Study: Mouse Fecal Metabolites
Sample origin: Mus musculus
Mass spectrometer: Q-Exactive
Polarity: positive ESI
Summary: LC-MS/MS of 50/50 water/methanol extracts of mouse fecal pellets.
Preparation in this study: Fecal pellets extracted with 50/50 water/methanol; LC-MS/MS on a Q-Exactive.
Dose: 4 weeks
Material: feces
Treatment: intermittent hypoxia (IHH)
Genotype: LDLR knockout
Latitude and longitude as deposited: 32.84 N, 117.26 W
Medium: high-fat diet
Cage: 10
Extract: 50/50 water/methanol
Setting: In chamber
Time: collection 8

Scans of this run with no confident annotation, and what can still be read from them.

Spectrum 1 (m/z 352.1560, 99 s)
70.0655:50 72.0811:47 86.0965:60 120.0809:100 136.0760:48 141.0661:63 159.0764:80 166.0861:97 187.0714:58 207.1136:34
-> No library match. No confident formula. By mass alone: 159.0764 C6H11N2O3+, 120.0809 C8H10N+, 86.0965 C5H12N+, 72.0811 C4H10N+, 70.0655 C4H8N+. Often a marker: 120.0809 (phenylalanine immonium), 86.0965 (leucine or isoleucine immonium), 70.0655 (proline immonium); isomers are possible.

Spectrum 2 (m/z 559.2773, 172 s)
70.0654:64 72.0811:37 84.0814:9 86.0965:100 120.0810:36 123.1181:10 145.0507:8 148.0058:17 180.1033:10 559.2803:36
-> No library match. No confident formula. By mass alone: 120.0810 C8H10N+, 86.0965 C5H12N+, 84.0814 C5H10N+, 72.0811 C4H10N+, 70.0654 C4H8N+. Often a marker: 120.0810 (phenylalanine immonium), 86.0965 (leucine or isoleucine immonium), 70.0654 (proline immonium); isomers are possible.

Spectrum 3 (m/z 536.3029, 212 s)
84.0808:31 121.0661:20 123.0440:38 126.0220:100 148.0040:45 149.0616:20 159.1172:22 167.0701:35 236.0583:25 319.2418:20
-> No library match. No confident formula. By mass alone: 159.1172 C12H15+, 84.0808 C5H10N+. Often a marker: 84.0808 (lysine or pipecolate immonium); isomers are possible.

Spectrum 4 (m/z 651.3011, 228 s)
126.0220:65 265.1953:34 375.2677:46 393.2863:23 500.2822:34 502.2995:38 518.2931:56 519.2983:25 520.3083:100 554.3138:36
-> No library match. No confident formula.

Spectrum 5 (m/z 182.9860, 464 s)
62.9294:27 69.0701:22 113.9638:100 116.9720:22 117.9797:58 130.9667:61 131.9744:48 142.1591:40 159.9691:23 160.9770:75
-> Reads as inorganic or metal-containing ion. This scan alone may not settle the call. Estimated probability 0.78.
